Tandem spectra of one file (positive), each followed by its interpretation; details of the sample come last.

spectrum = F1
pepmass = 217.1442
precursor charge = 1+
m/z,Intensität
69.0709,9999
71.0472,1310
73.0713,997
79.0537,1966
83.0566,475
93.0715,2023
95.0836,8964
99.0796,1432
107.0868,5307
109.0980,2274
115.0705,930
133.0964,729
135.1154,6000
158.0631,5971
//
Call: Fragment formulas: 135.1154 C10H15+, 95.0836 C7H11+, 69.0709 C5H9+. C11H21O4+; most likely C11H20O4 as [M+H]+. No structure assigned. (p = 0.84). It comes off at 18.9 min.
Ranked candidates for C11H20O4 [M+H]+: Undecanedioic acid, O=C(O)CCCCCCCCCC(=O)O, p=40% | something else, p=60%

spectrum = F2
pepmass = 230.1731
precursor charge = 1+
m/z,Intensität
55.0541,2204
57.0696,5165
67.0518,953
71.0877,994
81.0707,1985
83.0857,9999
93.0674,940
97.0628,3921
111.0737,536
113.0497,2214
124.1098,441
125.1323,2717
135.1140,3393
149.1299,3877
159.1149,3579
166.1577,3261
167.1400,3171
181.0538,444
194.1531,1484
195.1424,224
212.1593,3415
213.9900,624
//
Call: Best ion formula, uncertain: C12H24NO3+. (p = 0.69). It comes off at 17.9 min.

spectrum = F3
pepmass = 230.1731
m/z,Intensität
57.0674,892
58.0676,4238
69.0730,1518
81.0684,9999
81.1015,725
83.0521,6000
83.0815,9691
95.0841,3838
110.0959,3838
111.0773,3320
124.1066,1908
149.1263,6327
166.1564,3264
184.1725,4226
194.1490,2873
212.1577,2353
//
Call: Best ion formula, uncertain: C12H24NO3+. This scan alone may not settle the call. Much of the strong signal is not assigned to this ion. It comes off at 17.7 min.

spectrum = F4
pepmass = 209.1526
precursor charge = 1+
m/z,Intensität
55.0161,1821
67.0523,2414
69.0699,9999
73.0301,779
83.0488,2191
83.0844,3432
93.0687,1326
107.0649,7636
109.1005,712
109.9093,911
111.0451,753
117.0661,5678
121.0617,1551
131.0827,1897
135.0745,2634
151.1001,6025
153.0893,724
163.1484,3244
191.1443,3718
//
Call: Best ion formula, uncertain: C13H21O2+. This scan alone may not settle the call. (p = 0.76). It comes off at 18.5 min.
Ranked candidates for C13H20O2 [M+H]+: CC(=O)C=CC12OC1(C)CCCC2(C)C, p=23% | something else, p=77%

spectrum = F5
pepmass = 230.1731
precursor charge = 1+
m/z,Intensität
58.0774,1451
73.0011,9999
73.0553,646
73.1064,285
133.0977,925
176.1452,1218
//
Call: Best ion formula, uncertain: C12H24NO3+. This scan alone may not settle the call. Much of the strong signal is not assigned to this ion. It comes off at 18.0 min.

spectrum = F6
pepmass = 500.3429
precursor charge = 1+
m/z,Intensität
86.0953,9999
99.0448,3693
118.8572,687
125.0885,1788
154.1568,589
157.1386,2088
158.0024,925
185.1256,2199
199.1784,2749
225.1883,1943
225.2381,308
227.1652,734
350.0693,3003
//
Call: C24H46N5O6+; most likely C24H45N5O6 as [M+H]+. No structure assigned. This scan alone may not settle the call. (p = 0.85). It comes off at 18.1 min.

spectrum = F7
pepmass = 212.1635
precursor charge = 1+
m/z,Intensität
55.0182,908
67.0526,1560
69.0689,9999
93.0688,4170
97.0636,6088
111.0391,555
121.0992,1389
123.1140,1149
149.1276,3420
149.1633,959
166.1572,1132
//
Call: Best ion formula, uncertain: C12H22NO2+. (p = 0.73). It comes off at 17.7 min.

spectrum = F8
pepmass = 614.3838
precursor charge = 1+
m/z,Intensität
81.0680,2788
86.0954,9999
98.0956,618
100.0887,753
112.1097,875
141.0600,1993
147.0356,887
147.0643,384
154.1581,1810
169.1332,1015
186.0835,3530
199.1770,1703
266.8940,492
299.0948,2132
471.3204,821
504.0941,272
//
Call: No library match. No formula scored well. Low-mass fragments fit 154.1581 C10H20N+, 98.0956 C6H12N+, 86.0954 C5H12N+. Possible markers: 86.0954 (leucine or isoleucine immonium). It comes off at 18.7 min.

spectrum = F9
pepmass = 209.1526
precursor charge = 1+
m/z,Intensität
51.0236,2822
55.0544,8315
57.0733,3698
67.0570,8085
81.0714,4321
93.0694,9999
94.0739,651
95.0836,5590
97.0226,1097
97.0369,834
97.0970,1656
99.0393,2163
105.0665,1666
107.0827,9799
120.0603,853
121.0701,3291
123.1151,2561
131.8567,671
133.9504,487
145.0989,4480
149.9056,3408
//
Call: Best ion formula, uncertain: C13H21O2+. Much of the strong signal is not assigned to this ion. It comes off at 18.3 min.

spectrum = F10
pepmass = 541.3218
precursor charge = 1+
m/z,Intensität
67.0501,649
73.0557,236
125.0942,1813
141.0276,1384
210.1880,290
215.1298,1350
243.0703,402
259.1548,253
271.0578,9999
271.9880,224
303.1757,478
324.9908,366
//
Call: Composition C25H49O12+; not identified further. This scan alone may not settle the call. It comes off at 18.6 min.

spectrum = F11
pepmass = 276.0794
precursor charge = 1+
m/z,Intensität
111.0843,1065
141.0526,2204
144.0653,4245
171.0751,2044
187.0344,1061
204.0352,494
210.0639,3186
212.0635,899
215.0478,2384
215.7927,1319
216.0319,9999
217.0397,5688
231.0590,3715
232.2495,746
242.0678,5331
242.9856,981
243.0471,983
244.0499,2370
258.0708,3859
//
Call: Composition C13H14N3O2S+; not identified further. This scan alone may not settle the call. Much of the strong signal is not assigned to this ion. It comes off at 18.0 min.

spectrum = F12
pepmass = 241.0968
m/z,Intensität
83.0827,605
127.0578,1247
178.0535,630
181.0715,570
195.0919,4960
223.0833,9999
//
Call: Best ion formula, uncertain: C14H13N2O2+. This scan alone may not settle the call. It comes off at 18.0 min.

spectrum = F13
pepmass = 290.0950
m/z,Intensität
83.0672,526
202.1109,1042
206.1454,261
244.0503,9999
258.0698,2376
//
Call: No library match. Ranked ion formulas (unconfirmed): C16H17ClNO2+ 0.29. Precursor loses CH4O to 258.0698, C2H6O to 244.0503. It comes off at 18.2 min.

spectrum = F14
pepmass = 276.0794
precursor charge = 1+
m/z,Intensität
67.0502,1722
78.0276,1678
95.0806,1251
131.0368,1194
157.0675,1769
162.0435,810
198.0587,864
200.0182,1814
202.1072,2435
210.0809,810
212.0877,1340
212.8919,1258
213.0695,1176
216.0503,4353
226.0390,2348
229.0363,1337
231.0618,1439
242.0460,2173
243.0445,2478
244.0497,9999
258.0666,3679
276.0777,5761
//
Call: Best ion formula, uncertain: C13H14N3O2S+. Much of the strong signal is not assigned to this ion. It comes off at 18.5 min.

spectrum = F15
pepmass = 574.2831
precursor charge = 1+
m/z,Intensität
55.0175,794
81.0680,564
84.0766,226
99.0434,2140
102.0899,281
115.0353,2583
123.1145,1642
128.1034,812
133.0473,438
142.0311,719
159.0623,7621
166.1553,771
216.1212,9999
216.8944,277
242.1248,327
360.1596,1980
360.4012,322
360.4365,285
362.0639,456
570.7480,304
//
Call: Best ion formula, uncertain: C27H44NO12+. This scan alone may not settle the call. (p = 0.76). It comes off at 17.7 min.

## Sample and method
Sample origin: Streptomyces sp.
Acquired on: 6530A Q-TOF LC/MS
Study design: Extracts of environmental Streptomyces and Nocardia actinobacterial isolates from Mexico were profiled by LC-MS/MS for natural products discovery. The design is a survey of isolates without treatment groups.
Latitude and longitude as deposited: 26.59 N, 102.03 W
Study: Mexican Actinobacterial Isolates
Tags: Streptomyces, Nocardia, Natural products
